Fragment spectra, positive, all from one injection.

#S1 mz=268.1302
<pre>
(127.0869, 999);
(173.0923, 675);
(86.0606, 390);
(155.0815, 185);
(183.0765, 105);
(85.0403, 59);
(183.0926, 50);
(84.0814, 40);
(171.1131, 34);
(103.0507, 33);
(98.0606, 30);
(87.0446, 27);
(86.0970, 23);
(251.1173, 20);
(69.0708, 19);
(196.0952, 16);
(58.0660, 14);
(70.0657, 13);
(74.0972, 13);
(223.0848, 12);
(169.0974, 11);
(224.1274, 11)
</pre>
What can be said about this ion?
Best ion formula, uncertain: C12H18N3O4+. Elutes at 2.0 min.
Candidates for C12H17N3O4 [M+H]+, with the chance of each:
- CCCC1NC(=O)N(CC(=O)N2CCCC2=O)C1=O (in silico), p=0.16
- not listed, p=0.84
Assigned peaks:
- 85.0403: C3H5N2O+
- 86.0606: C4H8NO+
- 127.0869: C6H11N2O+
- 155.0815: C7H11N2O2+
- 173.0923: C7H13N2O3+ loss of C5H5NO
- 183.0765: C8H11N2O3+ loss of C4H7NO

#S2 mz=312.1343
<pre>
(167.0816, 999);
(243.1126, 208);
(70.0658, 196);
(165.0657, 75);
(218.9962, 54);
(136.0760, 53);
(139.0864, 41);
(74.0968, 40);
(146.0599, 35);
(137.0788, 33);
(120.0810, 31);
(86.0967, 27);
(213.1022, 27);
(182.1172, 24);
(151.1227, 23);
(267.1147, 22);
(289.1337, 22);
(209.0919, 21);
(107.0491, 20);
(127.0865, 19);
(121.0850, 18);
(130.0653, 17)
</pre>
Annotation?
Best ion formula, uncertain: C17H18N3O3+. Elutes at 2.0 min.
Assigned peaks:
- 70.0658: C4H8N+
- 136.0760: C8H10NO+
- 139.0864: C7H11N2O+
- 165.0657: C8H9N2O2+
- 167.0816: C8H11N2O2+
- 243.1126: C14H15N2O2+ loss of C3H3NO

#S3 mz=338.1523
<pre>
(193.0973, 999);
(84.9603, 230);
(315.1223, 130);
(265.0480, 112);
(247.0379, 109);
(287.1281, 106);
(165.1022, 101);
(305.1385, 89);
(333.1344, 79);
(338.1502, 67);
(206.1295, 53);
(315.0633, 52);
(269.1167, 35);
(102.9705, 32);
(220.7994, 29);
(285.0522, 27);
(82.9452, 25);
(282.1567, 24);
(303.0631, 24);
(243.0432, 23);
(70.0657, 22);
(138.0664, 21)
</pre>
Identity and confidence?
Formula candidates: C16H21FN3O4+ (score 0.61, explains 44%). The first would be C16H20FN3O4 as [M+H]+. Assuming C16H21FN3O4+: peaks explained: 193.0973 C10H13N2O2+, 165.1022 C9H13N2O+. Elutes at 2.0 min.

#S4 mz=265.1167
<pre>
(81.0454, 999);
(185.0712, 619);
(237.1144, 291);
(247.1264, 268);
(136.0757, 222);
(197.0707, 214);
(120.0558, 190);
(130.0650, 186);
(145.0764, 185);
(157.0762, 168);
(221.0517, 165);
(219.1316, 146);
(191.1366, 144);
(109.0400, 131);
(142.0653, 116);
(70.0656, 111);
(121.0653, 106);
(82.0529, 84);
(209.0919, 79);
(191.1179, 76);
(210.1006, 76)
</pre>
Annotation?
By mass alone: 157.0762 C10H9N2+, 145.0764 C9H9N2+, 142.0653 C10H8N+, 136.0757 C8H10NO+, 130.0650 C9H8N+, 121.0653 C8H9O+, 120.0558 C6H6N3+, 109.0400 C5H5N2O+, 81.0454 C4H5N2+, 70.0656 C4H8N+. Commonly read as 136.0757 (tyrosine immonium), 130.0650 (indole methylene), though other structures fit. Elutes at 2.0 min.

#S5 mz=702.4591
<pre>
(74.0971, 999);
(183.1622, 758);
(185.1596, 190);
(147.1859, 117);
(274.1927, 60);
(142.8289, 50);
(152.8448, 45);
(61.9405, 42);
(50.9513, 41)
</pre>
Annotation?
By mass alone: 74.0971 C4H12N+. Formula candidates: C40H64NO9+ (score 0.16, explains 57%). Elutes at 2.0 min.

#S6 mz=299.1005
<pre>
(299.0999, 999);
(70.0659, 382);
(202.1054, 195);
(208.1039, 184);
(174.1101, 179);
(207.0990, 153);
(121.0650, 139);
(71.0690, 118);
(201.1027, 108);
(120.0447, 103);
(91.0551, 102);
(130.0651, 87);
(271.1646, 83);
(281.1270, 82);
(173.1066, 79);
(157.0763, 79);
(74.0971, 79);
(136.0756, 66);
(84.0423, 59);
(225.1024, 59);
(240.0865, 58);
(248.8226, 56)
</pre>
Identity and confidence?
Likely formula C14H16N2O4 ([M+Na]+, ion C14H16N2NaO4+). This ion alone may not settle the call. Elutes at 2.1 min.
Assigned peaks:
- 70.0659: C4H8N+
- 74.0971: C4H12N+
- 84.0423: C2H7NNaO+
- 91.0551: C7H7+
- 120.0447: C7H6NO+
- 121.0650: C8H9O+
- 130.0651: C9H8N+
- 136.0756: C8H10NO+
- 157.0763: C10H9N2+
- 201.1027: C12H13N2O+ loss of C2H3NaO3
- 225.1024: C14H13N2O+ loss of H3NaO3
- 240.0865: C12H13N2NaO2+•
- 299.0999: precursor

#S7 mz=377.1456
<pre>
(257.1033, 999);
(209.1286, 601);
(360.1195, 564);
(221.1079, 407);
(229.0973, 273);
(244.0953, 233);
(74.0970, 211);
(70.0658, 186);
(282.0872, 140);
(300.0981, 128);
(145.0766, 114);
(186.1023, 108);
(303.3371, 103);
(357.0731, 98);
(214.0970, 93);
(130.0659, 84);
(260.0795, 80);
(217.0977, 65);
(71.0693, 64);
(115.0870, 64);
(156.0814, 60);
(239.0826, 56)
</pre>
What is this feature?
Tentatively Riboflavin, Cc1cc2nc3c(=O)[nH]c(=O)nc-3n(CC(O)C(O)C(O)CO)c2cc1C (C17H20N4O6, [M+H]+). Class: Pteridines and derivatives. Elutes at 2.1 min.
Candidates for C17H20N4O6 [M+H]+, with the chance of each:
- Riboflavin, Cc1cc2nc3c(=O)[nH]c(=O)nc-3n(CC(O)C(O)C(O)CO)c2cc1C, p=0.67
- Cc1cc(CC(O)C(O)C(O)CO)c2nc3[nH]c(=O)[nH]c(=O)c3nc2c1C, p=0.07
- not listed, p=0.26
Assigned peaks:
- 70.0658: C4H8N+
- 74.0970: C4H12N+
- 115.0870: C5H11N2O+
- 130.0659: C9H8N+
- 145.0766: C9H9N2+
- 156.0814: C11H10N+
- 186.1023: C11H12N3+
- 209.1286: C11H17N2O2+
- 214.0970: C12H12N3O+
- 217.0977: C12H13N2O2+
- 221.1079: C15H13N2+
- 229.0973: C13H13N2O2+
- 239.0826: C14H11N2O2+
- 282.0872: C15H12N3O3+ loss of C2H9NO3
- 300.0981: C15H14N3O4+ loss of C2H7NO2
- 360.1195: C17H18N3O6+ loss of NH3

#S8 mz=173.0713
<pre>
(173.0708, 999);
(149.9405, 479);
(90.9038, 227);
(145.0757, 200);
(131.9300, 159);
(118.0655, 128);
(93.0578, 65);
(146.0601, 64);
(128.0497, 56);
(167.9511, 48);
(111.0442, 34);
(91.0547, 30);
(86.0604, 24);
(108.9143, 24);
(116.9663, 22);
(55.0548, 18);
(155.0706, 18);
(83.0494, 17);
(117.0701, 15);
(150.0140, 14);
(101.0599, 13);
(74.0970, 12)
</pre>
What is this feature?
Best ion formula, uncertain: C10H9N2O+. This spectrum alone may not be enough to confirm it. Elutes at 2.2 min.

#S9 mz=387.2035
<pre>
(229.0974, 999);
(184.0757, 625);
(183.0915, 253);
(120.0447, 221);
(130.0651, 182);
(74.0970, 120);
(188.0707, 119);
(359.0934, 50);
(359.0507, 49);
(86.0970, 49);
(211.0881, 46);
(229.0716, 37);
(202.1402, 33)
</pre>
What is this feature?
By mass alone: 130.0651 C9H8N+, 74.0970 C4H12N+. Commonly read as 130.0651 (indole methylene), though other structures fit. Formula candidates: C20H27N4O4+ (score 0.13, explains 80%). Elutes at 2.2 min.

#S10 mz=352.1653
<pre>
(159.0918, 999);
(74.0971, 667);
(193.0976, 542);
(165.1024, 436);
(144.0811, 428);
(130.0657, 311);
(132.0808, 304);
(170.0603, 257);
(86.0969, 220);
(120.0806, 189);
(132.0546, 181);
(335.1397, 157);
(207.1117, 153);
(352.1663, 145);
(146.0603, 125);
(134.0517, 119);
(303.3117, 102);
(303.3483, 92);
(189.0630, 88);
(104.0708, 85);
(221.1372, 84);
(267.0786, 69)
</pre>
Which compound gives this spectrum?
[M+H]+ of C20H21N3O3; probably Trp-Phe, NC(Cc1c[nH]c2ccccc12)C(=O)NC(Cc1ccccc1)C(=O)O or a near isomer. Class: Carboxylic acids and derivatives. Elutes at 2.2 min.
Candidates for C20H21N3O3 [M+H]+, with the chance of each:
- Trp-Phe, NC(Cc1c[nH]c2ccccc12)C(=O)NC(Cc1ccccc1)C(=O)O, p=0.82
- H-phe-trp-oh, NC(Cc1ccccc1)C(=O)NC(Cc1c[nH]c2ccccc12)C(=O)O, p=0.04
- not listed, p=0.14
Assigned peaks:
- 74.0971: C4H12N+
- 86.0969: C5H12N+
- 104.0708: C4H10NO2+
- 120.0806: C8H10N+
- 130.0657: C9H8N+
- 132.0808: C9H10N+
- 144.0811: C10H10N+
- 146.0603: C9H8NO+
- 159.0918: C10H11N2+
- 165.1024: C9H13N2O+
- 170.0603: C11H8NO+
- 193.0976: C10H13N2O2+
- 335.1397: C20H19N2O3+ loss of NH3
- 352.1663: precursor

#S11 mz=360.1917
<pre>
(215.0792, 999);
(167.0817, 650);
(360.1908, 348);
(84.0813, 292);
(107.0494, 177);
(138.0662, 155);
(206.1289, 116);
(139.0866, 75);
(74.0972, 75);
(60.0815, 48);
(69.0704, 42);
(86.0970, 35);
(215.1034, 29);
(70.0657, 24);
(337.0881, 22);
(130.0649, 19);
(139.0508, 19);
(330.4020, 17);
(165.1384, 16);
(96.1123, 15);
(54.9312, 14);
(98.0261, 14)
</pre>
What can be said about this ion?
By mass alone: 167.0817 C8H11N2O2+, 139.0866 C7H11N2O+, 138.0662 C6H8N3O+, 107.0494 C7H7O+, 84.0813 C5H10N+. Commonly read as 84.0813 (lysine or pipecolate immonium), though other structures fit. Elutes at 2.2 min.

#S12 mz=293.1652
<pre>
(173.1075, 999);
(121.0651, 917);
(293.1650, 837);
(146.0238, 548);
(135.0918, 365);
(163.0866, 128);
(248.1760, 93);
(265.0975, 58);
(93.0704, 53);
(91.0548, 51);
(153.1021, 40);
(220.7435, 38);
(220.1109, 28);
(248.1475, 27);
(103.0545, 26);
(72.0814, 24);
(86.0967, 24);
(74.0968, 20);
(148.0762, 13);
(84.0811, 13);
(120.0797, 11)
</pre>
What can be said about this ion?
Best ion formula, uncertain: C19H21N2O+. Elutes at 2.3 min.
Assigned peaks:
- 91.0548: C7H7+
- 93.0704: C7H9+
- 121.0651: C8H9O+
- 135.0918: C8H11N2+
- 163.0866: C9H11N2O+
- 173.1075: C11H13N2+
- 293.1650: precursor

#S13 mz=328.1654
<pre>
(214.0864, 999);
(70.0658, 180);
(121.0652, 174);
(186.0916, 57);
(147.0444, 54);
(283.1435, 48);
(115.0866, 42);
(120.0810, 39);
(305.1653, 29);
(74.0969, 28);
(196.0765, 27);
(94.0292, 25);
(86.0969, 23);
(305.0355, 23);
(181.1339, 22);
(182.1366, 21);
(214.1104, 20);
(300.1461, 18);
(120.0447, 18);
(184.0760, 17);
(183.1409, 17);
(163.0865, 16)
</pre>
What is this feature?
Likely formula C18H21N3O3 ([M+H]+, ion C18H22N3O3+). A better scan would help confirm this. Elutes at 2.4 min.
Assigned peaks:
- 70.0658: C4H8N+
- 115.0866: C5H11N2O+
- 121.0652: C8H9O+
- 147.0444: C9H7O2+
- 186.0916: C12H12NO+
- 214.0864: C13H12NO2+

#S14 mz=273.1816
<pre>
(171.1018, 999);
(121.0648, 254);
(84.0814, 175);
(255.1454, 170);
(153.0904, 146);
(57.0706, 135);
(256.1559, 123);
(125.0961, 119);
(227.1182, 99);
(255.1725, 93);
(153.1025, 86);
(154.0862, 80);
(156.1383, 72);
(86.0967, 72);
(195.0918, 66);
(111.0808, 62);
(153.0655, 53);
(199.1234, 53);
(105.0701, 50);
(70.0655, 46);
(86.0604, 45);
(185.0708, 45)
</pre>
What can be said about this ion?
Best ion formula, uncertain: C13H25N2O4+. Elutes at 2.4 min.
Assigned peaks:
- 57.0706: C4H9+
- 70.0655: C4H8N+
- 84.0814: C5H10N+
- 86.0604: C4H8NO+
- 86.0967: C5H12N+
- 105.0701: C8H9+
- 111.0808: C7H11O+
- 121.0648: C8H9O+
- 125.0961: C8H13O+
- 153.0904: C9H13O2+
- 153.1025: C8H13N2O+
- 154.0862: C8H12NO2+
- 156.1383: C9H18NO+
- 171.1018: C9H15O3+

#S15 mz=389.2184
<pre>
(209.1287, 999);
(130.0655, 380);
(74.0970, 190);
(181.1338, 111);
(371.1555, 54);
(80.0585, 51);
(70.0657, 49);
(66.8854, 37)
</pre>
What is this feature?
Best ion formula, uncertain: C20H29N4O4+. Elutes at 2.5 min.
Candidates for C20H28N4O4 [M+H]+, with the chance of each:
- Ilomastat, CNC(=O)C(Cc1c[nH]c2ccccc12)NC(=O)C(CC(=O)NO)CC(C)C, p=0.30
- not listed, p=0.70
Assigned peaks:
- 70.0657: C4H8N+
- 74.0970: C4H12N+
- 130.0655: C9H8N+
- 181.1338: C10H17N2O+
- 209.1287: C11H17N2O2+

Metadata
Organism: Bacillus subtilis
Treatment: untreated control
Study: ChemProp2-Xenobiotic Metabolism
